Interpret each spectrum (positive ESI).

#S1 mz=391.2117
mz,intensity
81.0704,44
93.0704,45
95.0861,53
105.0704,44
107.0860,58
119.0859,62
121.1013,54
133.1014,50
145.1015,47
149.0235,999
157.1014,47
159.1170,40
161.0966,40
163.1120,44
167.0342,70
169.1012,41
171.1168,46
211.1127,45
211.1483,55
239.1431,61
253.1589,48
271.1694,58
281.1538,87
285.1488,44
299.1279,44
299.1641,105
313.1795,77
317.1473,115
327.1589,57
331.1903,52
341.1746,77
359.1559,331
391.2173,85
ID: Tentative composition C22H31O6+. Retention time: 600 s.
Fragment ions: 81.0704 C6H9+ | 93.0704 C7H9+ | 95.0861 C7H11+ | 105.0704 C8H9+ | 107.0860 C8H11+ | 119.0859 C9H11+ | 121.1013 C9H13+ | 133.1014 C10H13+ | 145.1015 C11H13+ | 149.0235 C8H5O3+ | 157.1014 C12H13+ | 159.1170 C12H15+ | 161.0966 C11H13O+ | 163.1120 C11H15O+ | 167.0342 C8H7O4+ | 169.1012 C13H13+ | 171.1168 C13H15+ | 211.1127 C15H15O+ | 211.1483 C16H19+ | 239.1431 C17H19O+ | 253.1589 C18H21O+ | 271.1694 C18H23O2+ | 281.1538 C19H21O2+ | 285.1488 C18H21O3+ | 391.2173 C22H31O6+ precursor

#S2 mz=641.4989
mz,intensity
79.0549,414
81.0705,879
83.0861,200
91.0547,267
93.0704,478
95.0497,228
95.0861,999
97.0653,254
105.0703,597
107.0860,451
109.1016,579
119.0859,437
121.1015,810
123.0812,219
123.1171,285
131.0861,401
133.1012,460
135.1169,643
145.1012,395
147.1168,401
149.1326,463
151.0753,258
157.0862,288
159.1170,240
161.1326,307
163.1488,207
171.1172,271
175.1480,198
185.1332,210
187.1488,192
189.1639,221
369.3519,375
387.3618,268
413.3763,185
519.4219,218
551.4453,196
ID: C37H69O8+; most likely C37H68O8 as [M+H]+. No structure assigned. Retention time: 600 s.
Fragment ions: 79.0549 C6H7+ | 81.0705 C6H9+ | 83.0861 C6H11+ | 91.0547 C7H7+ | 93.0704 C7H9+ | 95.0497 C6H7O+ | 95.0861 C7H11+ | 97.0653 C6H9O+ | 105.0703 C8H9+ | 107.0860 C8H11+ | 109.1016 C8H13+ | 119.0859 C9H11+ | 121.1015 C9H13+ | 123.0812 C8H11O+ | 123.1171 C9H15+ | 131.0861 C10H11+ | 133.1012 C10H13+ | 135.1169 C10H15+ | 145.1012 C11H13+ | 147.1168 C11H15+ | 149.1326 C11H17+ | 151.0753 C9H11O2+ | 157.0862 C8H13O3+ | 159.1170 C12H15+ | 161.1326 C12H17+ | 163.1488 C12H19+ | 171.1172 C13H15+ | 175.1480 C13H19+ | 185.1332 C14H17+ | 187.1488 C14H19+ | 189.1639 C14H21+

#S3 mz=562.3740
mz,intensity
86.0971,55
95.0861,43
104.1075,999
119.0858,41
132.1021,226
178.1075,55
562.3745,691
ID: Tentative composition C32H52NO7+. Retention time: 600 s.
Fragment ions: 86.0971 C5H12N+ | 95.0861 C7H11+ | 104.1075 C5H14NO+ | 119.0858 C9H11+ | 132.1021 C6H14NO2+ | 178.1075 C7H16NO4+ | 562.3745 C32H52NO7+ precursor

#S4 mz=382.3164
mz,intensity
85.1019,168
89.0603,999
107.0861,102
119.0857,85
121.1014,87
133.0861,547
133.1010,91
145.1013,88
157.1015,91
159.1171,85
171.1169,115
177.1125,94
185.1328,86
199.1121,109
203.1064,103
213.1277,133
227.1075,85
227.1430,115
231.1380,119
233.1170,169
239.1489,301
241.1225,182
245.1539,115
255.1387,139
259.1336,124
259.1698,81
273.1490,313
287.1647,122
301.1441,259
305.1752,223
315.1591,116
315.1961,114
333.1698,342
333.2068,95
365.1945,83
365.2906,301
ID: C19H44NO6+; most likely C19H40O6 as [M+NH4]+. No structure assigned. Retention time: 601 s.

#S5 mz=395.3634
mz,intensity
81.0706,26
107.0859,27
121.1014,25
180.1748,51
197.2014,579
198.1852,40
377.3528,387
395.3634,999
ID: Tentative composition C24H47N2O2+. Retention time: 603 s.
Fragment ions: 81.0706 C6H9+ | 107.0859 C8H11+ | 121.1014 C9H13+ | 180.1748 C12H22N+ | 197.2014 C12H25N2+ | 198.1852 C12H24NO+ | 377.3528 C24H45N2O+ (loss of H2O) | 395.3634 C24H47N2O2+ precursor
Candidates for C24H46N2O2 [M+H]+, with the chance of each: 1,14-diazacyclohexacosane-2,15-dione, O=C1CCCCCCCCCCCNC(=O)CCCCCCCCCCCN1 0.35 | not listed 0.65

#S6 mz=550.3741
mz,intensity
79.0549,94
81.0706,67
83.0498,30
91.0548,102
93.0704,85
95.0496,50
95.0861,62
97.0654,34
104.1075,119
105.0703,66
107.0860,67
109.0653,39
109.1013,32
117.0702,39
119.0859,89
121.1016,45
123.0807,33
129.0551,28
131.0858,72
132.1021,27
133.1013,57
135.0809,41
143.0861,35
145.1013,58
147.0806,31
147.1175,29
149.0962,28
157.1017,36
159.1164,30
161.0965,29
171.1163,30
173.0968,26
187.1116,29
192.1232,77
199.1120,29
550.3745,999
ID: Tentative composition C31H52NO7+. A better scan would help confirm this. Retention time: 603 s.
Fragment ions: 79.0549 C6H7+ | 81.0706 C6H9+ | 83.0498 C5H7O+ | 91.0548 C7H7+ | 93.0704 C7H9+ | 95.0496 C6H7O+ | 95.0861 C7H11+ | 97.0654 C6H9O+ | 104.1075 C5H14NO+ | 105.0703 C8H9+ | 107.0860 C8H11+ | 109.0653 C7H9O+ | 109.1013 C8H13+ | 117.0702 C9H9+ | 119.0859 C9H11+ | 121.1016 C9H13+ | 123.0807 C8H11O+ | 129.0551 C6H9O3+ | 131.0858 C10H11+ | 132.1021 C6H14NO2+ | 133.1013 C10H13+ | 135.0809 C9H11O+ | 143.0861 C11H11+ | 145.1013 C11H13+ | 147.0806 C10H11O+ | 147.1175 C11H15+ | 149.0962 C10H13O+ | 157.1017 C12H13+ | 159.1164 C12H15+ | 161.0965 C11H13O+ | 173.0968 C12H13O+ | 187.1116 C13H15O+ | 192.1232 C8H18NO4+ | 199.1120 C14H15O+ | 550.3745 C31H52NO7+ precursor

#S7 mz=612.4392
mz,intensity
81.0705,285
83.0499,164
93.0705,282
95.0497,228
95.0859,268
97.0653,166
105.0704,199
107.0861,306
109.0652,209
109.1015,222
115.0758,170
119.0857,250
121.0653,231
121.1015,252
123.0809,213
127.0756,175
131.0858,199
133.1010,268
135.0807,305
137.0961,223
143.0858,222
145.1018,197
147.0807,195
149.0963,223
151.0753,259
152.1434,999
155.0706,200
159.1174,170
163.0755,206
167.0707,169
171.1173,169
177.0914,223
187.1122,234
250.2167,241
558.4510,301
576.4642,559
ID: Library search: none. No confident formula. Losses from the precursor: HCl to 576.4642. Fragments with one fitting formula: 171.1173 C13H15+, 159.1174 C12H15+, 155.0706 C8H11O3+, 152.1434 C10H18N+, 149.0963 C10H13O+, 145.1018 C11H13+, 143.0858 C11H11+, 137.0961 C9H13O+, 135.0807 C9H11O+, 131.0858 C10H11+, 127.0756 C7H11O2+, 123.0809 C8H11O+, 121.1015 C9H13+, 121.0653 C8H9O+, 119.0857 C9H11+, 115.0758 C6H11O2+, 109.1015 C8H13+, 109.0652 C7H9O+, 107.0861 C8H11+, 105.0704 C8H9+, 97.0653 C6H9O+, 95.0859 C7H11+, 95.0497 C6H7O+, 93.0705 C7H9+, 81.0705 C6H9+. Retention time: 604 s.

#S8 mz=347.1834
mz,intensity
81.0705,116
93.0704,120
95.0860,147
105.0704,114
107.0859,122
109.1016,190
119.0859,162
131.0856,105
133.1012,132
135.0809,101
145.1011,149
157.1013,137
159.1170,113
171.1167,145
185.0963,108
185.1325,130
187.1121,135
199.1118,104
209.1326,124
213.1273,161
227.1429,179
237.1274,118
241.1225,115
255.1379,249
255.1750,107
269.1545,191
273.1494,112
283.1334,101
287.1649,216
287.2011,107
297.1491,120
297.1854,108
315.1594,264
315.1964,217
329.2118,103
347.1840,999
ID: C18H28NaO5+; most likely C18H28O5 as [M+Na]+. No structure assigned. A better scan would help confirm this. Retention time: 605 s.
Fragment ions: 81.0705 C6H9+ | 93.0704 C7H9+ | 95.0860 C7H11+ | 105.0704 C8H9+ | 107.0859 C8H11+ | 109.1016 C8H13+ | 119.0859 C9H11+ | 131.0856 C10H11+ | 133.1012 C10H13+ | 135.0809 C9H11O+ | 145.1011 C11H13+ | 157.1013 C12H13+ | 159.1170 C12H15+ | 171.1167 C13H15+ | 185.0963 C13H13O+ | 185.1325 C14H17+ | 187.1121 C13H15O+ | 209.1326 C16H17+ | 213.1273 C15H17O+ | 227.1429 C16H19O+ | 237.1274 C17H17O+ | 241.1225 C16H17O2+ | 255.1379 C17H19O2+ (loss of CH9NaO3) | 255.1750 C18H23O+ (loss of H5NaO4) | 269.1545 C18H21O2+ (loss of H7NaO3) | 273.1494 C17H21O3+ (loss of CH7NaO2) | 287.1649 C18H23O3+ (loss of H5NaO2) | 347.1840 C18H28NaO5+ precursor

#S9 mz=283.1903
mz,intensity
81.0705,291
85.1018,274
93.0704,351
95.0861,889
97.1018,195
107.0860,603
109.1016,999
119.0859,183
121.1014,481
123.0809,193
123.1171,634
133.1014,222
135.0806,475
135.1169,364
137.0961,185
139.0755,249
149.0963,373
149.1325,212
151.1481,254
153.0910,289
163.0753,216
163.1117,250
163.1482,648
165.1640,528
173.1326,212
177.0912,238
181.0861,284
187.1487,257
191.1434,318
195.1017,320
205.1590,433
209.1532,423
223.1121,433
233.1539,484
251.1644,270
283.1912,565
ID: C16H27O4+; most likely C16H26O4 as [M+H]+. No structure assigned. Retention time: 606 s.
Fragment ions: 81.0705 C6H9+ | 85.1018 C6H13+ | 93.0704 C7H9+ | 95.0861 C7H11+ | 97.1018 C7H13+ | 107.0860 C8H11+ | 109.1016 C8H13+ | 119.0859 C9H11+ | 121.1014 C9H13+ | 123.0809 C8H11O+ | 123.1171 C9H15+ | 133.1014 C10H13+ | 135.0806 C9H11O+ | 135.1169 C10H15+ | 137.0961 C9H13O+ | 139.0755 C8H11O2+ | 149.0963 C10H13O+ | 149.1325 C11H17+ | 151.1481 C11H19+ | 153.0910 C9H13O2+ | 163.1117 C11H15O+ | 163.1482 C12H19+ | 165.1640 C12H21+ | 173.1326 C13H17+ | 181.0861 C10H13O3+ | 187.1487 C14H19+ (loss of C2H8O4) | 191.1434 C13H19O+ (loss of C3H8O3) | 195.1017 C11H15O3+ (loss of C5H12O) | 205.1590 C14H21O+ (loss of C2H6O3) | 233.1539 C15H21O2+ (loss of CH6O2) | 251.1644 C15H23O3+ (loss of CH4O) | 283.1912 C16H27O4+ precursor

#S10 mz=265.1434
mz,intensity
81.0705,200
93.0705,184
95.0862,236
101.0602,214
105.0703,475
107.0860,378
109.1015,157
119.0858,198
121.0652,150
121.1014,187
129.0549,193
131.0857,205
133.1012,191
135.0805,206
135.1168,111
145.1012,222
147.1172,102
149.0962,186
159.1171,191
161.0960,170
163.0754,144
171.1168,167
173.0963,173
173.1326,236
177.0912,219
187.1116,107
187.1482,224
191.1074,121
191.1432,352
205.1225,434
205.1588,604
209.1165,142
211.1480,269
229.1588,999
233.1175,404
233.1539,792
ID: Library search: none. No confident formula. Losses from the precursor: CH4O to 233.1175, C2H4O2 to 205.1225, C2H2O3 to 191.1432, C6H10O4 to 119.0858. Fragments with one fitting formula: 173.1326 C13H17+, 173.0963 C12H13O+, 159.1171 C12H15+, 149.0962 C10H13O+, 147.1172 C11H15+, 145.1012 C11H13+, 135.1168 C10H15+, 135.0805 C9H11O+, 133.1012 C10H13+, 131.0857 C10H11+, 129.0549 C6H9O3+, 121.1014 C9H13+, 121.0652 C8H9O+, 119.0858 C9H11+, 109.1015 C8H13+, 107.0860 C8H11+, 105.0703 C8H9+, 101.0602 C5H9O2+, 95.0862 C7H11+, 93.0705 C7H9+, 81.0705 C6H9+. Retention time: 606 s.

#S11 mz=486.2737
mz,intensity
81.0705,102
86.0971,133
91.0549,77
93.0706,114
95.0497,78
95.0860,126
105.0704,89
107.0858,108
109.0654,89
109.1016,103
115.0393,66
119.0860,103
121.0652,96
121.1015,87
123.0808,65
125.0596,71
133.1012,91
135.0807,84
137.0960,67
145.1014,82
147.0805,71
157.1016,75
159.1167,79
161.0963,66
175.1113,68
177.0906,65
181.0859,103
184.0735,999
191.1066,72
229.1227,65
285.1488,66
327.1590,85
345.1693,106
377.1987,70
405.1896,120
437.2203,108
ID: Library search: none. No confident formula. Fragments with one fitting formula: 161.0963 C11H13O+, 157.1016 C12H13+, 147.0805 C10H11O+, 145.1014 C11H13+, 135.0807 C9H11O+, 133.1012 C10H13+, 125.0596 C7H9O2+, 123.0808 C8H11O+, 121.1015 C9H13+, 121.0652 C8H9O+, 119.0860 C9H11+, 115.0393 C5H7O3+, 109.1016 C8H13+, 109.0654 C7H9O+, 107.0858 C8H11+, 105.0704 C8H9+, 95.0860 C7H11+, 95.0497 C6H7O+, 93.0706 C7H9+, 91.0549 C7H7+, 86.0971 C5H12N+, 81.0705 C6H9+. Retention time: 609 s.

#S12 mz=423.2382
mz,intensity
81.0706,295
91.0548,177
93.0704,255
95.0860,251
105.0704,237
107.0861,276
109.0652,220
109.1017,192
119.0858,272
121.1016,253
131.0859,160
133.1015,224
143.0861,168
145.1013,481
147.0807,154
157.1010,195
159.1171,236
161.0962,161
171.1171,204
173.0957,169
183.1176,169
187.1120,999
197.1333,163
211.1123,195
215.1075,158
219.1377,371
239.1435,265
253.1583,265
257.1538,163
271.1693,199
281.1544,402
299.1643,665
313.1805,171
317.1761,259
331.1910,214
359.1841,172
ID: C23H35O7+; most likely C23H34O7 as [M+H]+. No structure assigned. Retention time: 610 s.
Fragment ions: 81.0706 C6H9+ | 91.0548 C7H7+ | 93.0704 C7H9+ | 95.0860 C7H11+ | 105.0704 C8H9+ | 107.0861 C8H11+ | 109.0652 C7H9O+ | 109.1017 C8H13+ | 119.0858 C9H11+ | 121.1016 C9H13+ | 131.0859 C10H11+ | 133.1015 C10H13+ | 143.0861 C11H11+ | 145.1013 C11H13+ | 147.0807 C10H11O+ | 157.1010 C12H13+ | 159.1171 C12H15+ | 161.0962 C11H13O+ | 171.1171 C13H15+ | 173.0957 C12H13O+ | 183.1176 C14H15+ | 187.1120 C13H15O+ | 197.1333 C15H17+ | 211.1123 C15H15O+ | 215.1075 C14H15O2+ | 219.1377 C14H19O2+ | 257.1538 C17H21O2+ | 271.1693 C18H23O2+ | 313.1805 C20H25O3+ | 317.1761 C19H25O4+ | 331.1910 C20H27O4+ (loss of C3H8O3)

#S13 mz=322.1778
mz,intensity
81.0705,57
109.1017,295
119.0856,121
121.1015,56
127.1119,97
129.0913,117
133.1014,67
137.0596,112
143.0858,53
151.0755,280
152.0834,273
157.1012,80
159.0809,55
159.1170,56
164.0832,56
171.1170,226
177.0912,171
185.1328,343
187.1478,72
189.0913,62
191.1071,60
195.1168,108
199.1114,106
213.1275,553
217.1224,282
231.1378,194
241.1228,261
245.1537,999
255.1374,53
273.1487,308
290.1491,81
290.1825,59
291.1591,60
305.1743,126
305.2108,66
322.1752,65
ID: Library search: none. No confident formula. Fragments with one fitting formula: 171.1170 C13H15+, 159.1170 C12H15+, 143.0858 C11H11+, 133.1014 C10H13+, 129.0913 C7H13O2+, 127.1119 C8H15O+, 121.1015 C9H13+, 119.0856 C9H11+, 109.1017 C8H13+, 81.0705 C6H9+. Retention time: 612 s.

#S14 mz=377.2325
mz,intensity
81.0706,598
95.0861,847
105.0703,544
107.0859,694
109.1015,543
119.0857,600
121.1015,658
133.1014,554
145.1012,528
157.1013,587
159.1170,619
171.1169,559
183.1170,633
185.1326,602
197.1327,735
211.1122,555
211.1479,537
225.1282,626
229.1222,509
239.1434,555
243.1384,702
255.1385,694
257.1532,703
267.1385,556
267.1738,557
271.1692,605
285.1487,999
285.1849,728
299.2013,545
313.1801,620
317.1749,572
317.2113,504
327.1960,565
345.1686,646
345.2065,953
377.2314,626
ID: Tentative composition C22H33O5+. Retention time: 613 s.
Fragment ions: 81.0706 C6H9+ | 95.0861 C7H11+ | 105.0703 C8H9+ | 107.0859 C8H11+ | 109.1015 C8H13+ | 119.0857 C9H11+ | 121.1015 C9H13+ | 133.1014 C10H13+ | 145.1012 C11H13+ | 157.1013 C12H13+ | 159.1170 C12H15+ | 171.1169 C13H15+ | 183.1170 C14H15+ | 185.1326 C14H17+ | 197.1327 C15H17+ | 211.1479 C16H19+ | 229.1222 C15H17O2+ | 243.1384 C16H19O2+ | 271.1692 C18H23O2+ | 285.1849 C19H25O2+ (loss of C3H8O3) | 299.2013 C20H27O2+ (loss of C2H6O3) | 313.1801 C20H25O3+ (loss of C2H8O2) | 317.1749 C19H25O4+ (loss of C3H8O) | 317.2113 C20H29O3+ (loss of C2H4O2) | 327.1960 C21H27O3+ (loss of CH6O2) | 345.2065 C21H29O4+ (loss of CH4O) | 377.2314 C22H33O5+ precursor

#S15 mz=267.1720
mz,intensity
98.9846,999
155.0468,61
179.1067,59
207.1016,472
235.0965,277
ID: Tentatively Tributyl phosphate, CCCCOP(=O)(OCCCC)OCCCC (C12H27O4P, [M+H]+). Likely class: Organic phosphoric acids and derivatives. Retention time: 613 s.
Fragment ions: 98.9846 H4O4P+ | 155.0468 C4H12O4P+
Candidates for C12H27O4P [M+H]+, with the chance of each: Tributyl phosphate, CCCCOP(=O)(OCCCC)OCCCC 0.63 | Triisobutyl phosphate, CC(C)COP(=O)(OCC(C)C)OCC(C)C 0.08 | not listed 0.29

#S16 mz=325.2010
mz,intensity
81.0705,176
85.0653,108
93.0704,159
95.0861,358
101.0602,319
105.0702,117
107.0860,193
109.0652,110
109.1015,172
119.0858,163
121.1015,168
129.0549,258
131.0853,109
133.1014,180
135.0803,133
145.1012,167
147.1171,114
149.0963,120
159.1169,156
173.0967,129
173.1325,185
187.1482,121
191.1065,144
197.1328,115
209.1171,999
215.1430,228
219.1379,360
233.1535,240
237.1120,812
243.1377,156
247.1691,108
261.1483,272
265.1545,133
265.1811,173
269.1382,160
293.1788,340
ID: Tentative composition C18H29O5+. Retention time: 614 s.
Fragment ions: 81.0705 C6H9+ | 85.0653 C5H9O+ | 93.0704 C7H9+ | 95.0861 C7H11+ | 101.0602 C5H9O2+ | 105.0702 C8H9+ | 107.0860 C8H11+ | 109.0652 C7H9O+ | 109.1015 C8H13+ | 119.0858 C9H11+ | 121.1015 C9H13+ | 129.0549 C6H9O3+ | 131.0853 C10H11+ | 133.1014 C10H13+ | 135.0803 C9H11O+ | 145.1012 C11H13+ | 147.1171 C11H15+ | 149.0963 C10H13O+ | 159.1169 C12H15+ | 173.0967 C12H13O+ | 173.1325 C13H17+ | 187.1482 C14H19+ | 191.1065 C12H15O2+ | 197.1328 C15H17+ | 209.1171 C12H17O3+ | 215.1430 C15H19O+ | 219.1379 C14H19O2+ | 233.1535 C15H21O2+ (loss of C3H8O3) | 237.1120 C13H17O4+ (loss of C5H12O) | 247.1691 C16H23O2+ (loss of C2H6O3) | 265.1811 C16H25O3+ (loss of C2H4O2)
Candidates for C18H28O5 [M+H]+, with the chance of each: Lactapiperanol D, COC1OCC2(O)C(OC(C)=O)C3CC(C)(C)CC3C3(C)CC132 0.18 | not listed 0.82

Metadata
Source given for the study: environmental samples
MS platform: Q Exactive
Setting: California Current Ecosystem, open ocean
Extract: solid-phase extraction, PPL cartridge
Material: seawater dissolved organic matter
Project: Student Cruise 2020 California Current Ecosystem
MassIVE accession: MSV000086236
